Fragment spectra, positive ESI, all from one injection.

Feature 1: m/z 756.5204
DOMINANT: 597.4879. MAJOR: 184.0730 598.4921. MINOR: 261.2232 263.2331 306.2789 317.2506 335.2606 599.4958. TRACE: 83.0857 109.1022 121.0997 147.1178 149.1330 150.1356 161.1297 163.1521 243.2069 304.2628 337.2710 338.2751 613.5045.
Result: A weak lead: PE 36:4;O, C41H74NO9P, [M+H]+. (p = 0.60). Elutes at 9.2 min.
Peaks: 184.0730 C5H15NO4P+ | 306.2789 C20H36NO+ | 597.4879 C39H65O4+ (loss of C2H10NO5P)

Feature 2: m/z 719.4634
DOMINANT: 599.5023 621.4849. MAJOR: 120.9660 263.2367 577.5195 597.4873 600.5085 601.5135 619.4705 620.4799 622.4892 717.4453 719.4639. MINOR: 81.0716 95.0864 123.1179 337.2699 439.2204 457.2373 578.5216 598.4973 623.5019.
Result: A weak lead: PA 36:4, C39H69O8P, [M+Na]+. Elutes at 13.0 min.

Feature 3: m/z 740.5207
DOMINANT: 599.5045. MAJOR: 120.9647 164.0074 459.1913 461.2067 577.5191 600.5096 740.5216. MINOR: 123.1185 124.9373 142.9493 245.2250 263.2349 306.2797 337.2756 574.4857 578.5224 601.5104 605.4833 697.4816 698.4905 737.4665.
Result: Likely formula C41H74NO8P ([M+H]+, ion C41H75NO8P+). Elutes at 12.4 min.

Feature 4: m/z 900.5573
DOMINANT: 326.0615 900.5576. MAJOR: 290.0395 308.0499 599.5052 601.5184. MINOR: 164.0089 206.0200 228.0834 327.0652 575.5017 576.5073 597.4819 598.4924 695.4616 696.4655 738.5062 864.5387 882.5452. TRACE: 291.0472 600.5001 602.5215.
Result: [M+Na]+ of C45H84NO13P; a weak lead is CCCCCC=CCC=CCCCCCCCC(=O)OC(COC(=O)CCCCCCCCCCCCCCC)COP(=O)(O)OCCNCC1(O)OCC(O)C(O)C1O or something close to it. Likely class: Glycerophospholipids. (p = 0.67). Elutes at 10.7 min.
Peaks: 228.0834 C8H15NNaO5+ | 290.0395 C8H14NNaO7P+ | 308.0499 C8H16NNaO8P+ | 599.5052 C42H65NO+• | 601.5184 C39H69O4+ | 738.5062 C41H73NO8P+ (loss of C4H11NaO5) | 882.5452 C45H82NNaO12P+ (loss of H2O) | 900.5576 C45H84NNaO13P+ precursor
Possible structures for C45H84NO13P [M+Na]+ (probability): CCCCCC=CCC=CCCCCCCCC(=O)OC(COC(=O)CCCCCCCCCCCCCCC)COP(=O)(O)OCCNCC1(O)OCC(O)C(O)C1O (67%) | CCCCCC=CCC=CCCCCCCCC(=O)OC(COC(=O)CCCCCCCCCCCCCCC)COP(=O)(O)OCCNC1OC(CO)C(O)C(O)C1O (5%) | other (28%)

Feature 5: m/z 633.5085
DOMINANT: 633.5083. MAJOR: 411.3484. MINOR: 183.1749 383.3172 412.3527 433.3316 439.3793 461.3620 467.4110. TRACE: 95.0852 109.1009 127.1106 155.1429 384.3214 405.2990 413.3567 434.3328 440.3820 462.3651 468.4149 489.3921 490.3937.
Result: Ion formula C37H70NaO6+; adduct and structure open. A better scan would help confirm this. Elutes at 13.1 min.

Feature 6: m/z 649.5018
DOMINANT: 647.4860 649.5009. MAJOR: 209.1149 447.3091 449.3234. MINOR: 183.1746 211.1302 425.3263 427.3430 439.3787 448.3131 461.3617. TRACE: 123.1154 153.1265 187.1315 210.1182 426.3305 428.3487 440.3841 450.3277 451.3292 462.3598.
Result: Tentative composition C37H70NaO7+. Another ion of the same compound would help confirm this. Elutes at 11.2 min.

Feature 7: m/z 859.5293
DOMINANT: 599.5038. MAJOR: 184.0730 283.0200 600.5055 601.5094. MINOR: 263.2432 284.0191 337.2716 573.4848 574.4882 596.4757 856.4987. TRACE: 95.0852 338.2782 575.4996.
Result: A weak lead: PI 36:4, C45H79O13P, [M+H]+. (p = 0.59). Elutes at 8.8 min.
Peaks: 184.0730 C9H12O4+• | 283.0200 C8H12O9P+ | 337.2716 C21H37O3+ | 573.4848 C37H65O4+ | 599.5038 C39H67O4+

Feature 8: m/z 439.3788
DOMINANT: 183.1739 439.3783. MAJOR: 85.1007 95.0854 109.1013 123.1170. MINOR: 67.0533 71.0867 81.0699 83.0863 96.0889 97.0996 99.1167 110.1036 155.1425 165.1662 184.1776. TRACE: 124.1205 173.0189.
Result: Ion formula C27H51O4+; adduct and structure open. Likely class: Glycerolipids. (p = 0.99). Elutes at 10.3 min.
Peaks: 67.0533 C5H7+ | 81.0699 C6H9+ | 83.0863 C6H11+ | 85.1007 C6H13+ | 95.0854 C7H11+ | 99.1167 C7H15+ | 109.1013 C8H13+ | 123.1170 C9H15+ | 155.1425 C10H19O+ | 183.1739 C12H23O+ | 439.3783 C27H51O4+ precursor

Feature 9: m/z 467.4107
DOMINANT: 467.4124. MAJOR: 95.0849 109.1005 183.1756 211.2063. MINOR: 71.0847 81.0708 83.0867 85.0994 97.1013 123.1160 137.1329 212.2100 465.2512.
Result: Small ions: 123.1160 C9H15+, 109.1005 C8H13+, 97.1013 C7H13+, 95.0849 C7H11+. Elutes at 10.8 min.

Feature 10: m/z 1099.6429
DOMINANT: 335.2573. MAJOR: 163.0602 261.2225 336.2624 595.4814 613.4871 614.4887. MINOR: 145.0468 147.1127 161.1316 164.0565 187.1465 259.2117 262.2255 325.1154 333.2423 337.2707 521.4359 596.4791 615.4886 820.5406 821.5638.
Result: Small ions: 164.0565 C6H6N5O+, 161.1316 C12H17+, 147.1127 C6H15N2O2+. Elutes at 9.2 min.

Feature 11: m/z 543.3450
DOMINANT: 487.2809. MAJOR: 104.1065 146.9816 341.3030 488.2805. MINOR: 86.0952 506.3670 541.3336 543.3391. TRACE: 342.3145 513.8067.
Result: Losses from the precursor: C4H8 to 487.2809. Small ions: 104.1065 C5H14NO+. Elutes at 7.7 min.

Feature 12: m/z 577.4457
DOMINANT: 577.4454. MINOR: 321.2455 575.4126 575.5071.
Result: Tentative composition C35H61O6+. Elutes at 10.4 min.

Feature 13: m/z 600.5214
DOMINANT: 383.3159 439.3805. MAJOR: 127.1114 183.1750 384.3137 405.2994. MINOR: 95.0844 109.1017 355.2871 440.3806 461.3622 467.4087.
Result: Tentative composition C35H70NO6+. Another ion of the same compound would help confirm this. Elutes at 12.3 min.

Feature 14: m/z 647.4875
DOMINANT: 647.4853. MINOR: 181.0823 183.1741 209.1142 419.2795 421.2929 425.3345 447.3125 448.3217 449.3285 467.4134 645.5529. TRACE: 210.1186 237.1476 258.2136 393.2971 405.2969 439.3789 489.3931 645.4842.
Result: Ion formula C37H68NaO7+; adduct and structure open. A better scan would help confirm this. Elutes at 11.4 min.

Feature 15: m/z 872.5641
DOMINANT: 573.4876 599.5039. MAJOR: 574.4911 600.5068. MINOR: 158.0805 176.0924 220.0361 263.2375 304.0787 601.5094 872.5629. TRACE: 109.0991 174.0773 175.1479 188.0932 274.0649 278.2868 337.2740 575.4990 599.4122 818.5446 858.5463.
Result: Ion formula C46H83NO12P+; adduct and structure open. Likely class: Glycerophospholipids. A better scan would help confirm this. (p = 0.92). Elutes at 10.3 min.
Peaks: 158.0805 C7H12NO3+ | 220.0361 C7H11NO5P+ | 304.0787 C8H19NO9P+ | 573.4876 C37H65O4+ | 599.5039 C39H67O4+ | 872.5629 C46H83NO12P+ precursor

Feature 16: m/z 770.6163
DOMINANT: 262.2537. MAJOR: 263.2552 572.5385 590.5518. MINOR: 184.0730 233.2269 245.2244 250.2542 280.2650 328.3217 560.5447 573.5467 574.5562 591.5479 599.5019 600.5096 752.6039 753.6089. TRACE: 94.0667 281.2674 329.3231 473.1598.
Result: Ion formula C44H84NO9+; adduct and structure open. A better scan would help confirm this. Elutes at 11.0 min.

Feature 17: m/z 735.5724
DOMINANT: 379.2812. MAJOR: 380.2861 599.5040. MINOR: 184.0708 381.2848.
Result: Tentative composition C42H80NaO8+. A better scan would help confirm this. (p = 0.67). Elutes at 8.6 min.
Peaks: 379.2812 C21H40NaO4+ | 599.5040 C39H67O4+ (loss of C3H13NaO4)

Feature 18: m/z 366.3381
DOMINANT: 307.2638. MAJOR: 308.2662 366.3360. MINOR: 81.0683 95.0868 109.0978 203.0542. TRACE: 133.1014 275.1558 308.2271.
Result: Tentative composition C23H44NO2+. A better scan would help confirm this. Elutes at 7.5 min.

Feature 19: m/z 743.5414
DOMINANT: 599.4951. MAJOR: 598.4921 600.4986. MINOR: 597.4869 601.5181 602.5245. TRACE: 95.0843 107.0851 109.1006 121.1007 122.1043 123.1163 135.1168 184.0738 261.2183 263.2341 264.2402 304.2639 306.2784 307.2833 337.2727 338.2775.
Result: Likely the lipid PE 36:3 (C41H76NO8P, [M+H]+). What was isolated is the M+1 isotope of that ion. (p = 0.71). Elutes at 10.1 min.

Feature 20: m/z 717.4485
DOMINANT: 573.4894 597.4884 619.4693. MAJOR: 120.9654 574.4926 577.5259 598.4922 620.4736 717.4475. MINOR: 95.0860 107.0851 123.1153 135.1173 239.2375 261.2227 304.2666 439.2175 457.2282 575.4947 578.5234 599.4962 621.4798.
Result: Losses from the precursor: H3PO4 to 619.4693. Small ions: 107.0851 C8H11+. Elutes at 11.5 min.

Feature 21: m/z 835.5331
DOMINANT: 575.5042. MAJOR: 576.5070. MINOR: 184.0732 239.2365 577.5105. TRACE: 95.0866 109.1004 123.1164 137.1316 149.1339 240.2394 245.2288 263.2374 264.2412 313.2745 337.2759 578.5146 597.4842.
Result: A weak lead: PI 34:2, C43H79O13P, [M+H]+. (p = 0.64). Elutes at 10.1 min.
Peaks: 184.0732 C9H12O4+• | 239.2365 C16H31O+ | 575.5042 C37H67O4+

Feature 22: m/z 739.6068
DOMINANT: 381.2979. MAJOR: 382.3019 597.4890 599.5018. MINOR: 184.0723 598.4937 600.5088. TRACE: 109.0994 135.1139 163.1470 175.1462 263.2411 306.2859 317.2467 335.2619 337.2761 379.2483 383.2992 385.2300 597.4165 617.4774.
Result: Tentative composition C42H84NaO8+. A better scan would help confirm this. (p = 0.86). Elutes at 9.2 min.

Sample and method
Source given for the study: food metagenome
MS platform: maXis
Study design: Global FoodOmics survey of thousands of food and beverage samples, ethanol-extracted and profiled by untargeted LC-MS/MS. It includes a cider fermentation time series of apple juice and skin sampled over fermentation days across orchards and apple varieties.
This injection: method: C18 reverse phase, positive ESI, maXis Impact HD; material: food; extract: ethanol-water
Dataset: GFOP - Food - Plate1-26;28
Accession: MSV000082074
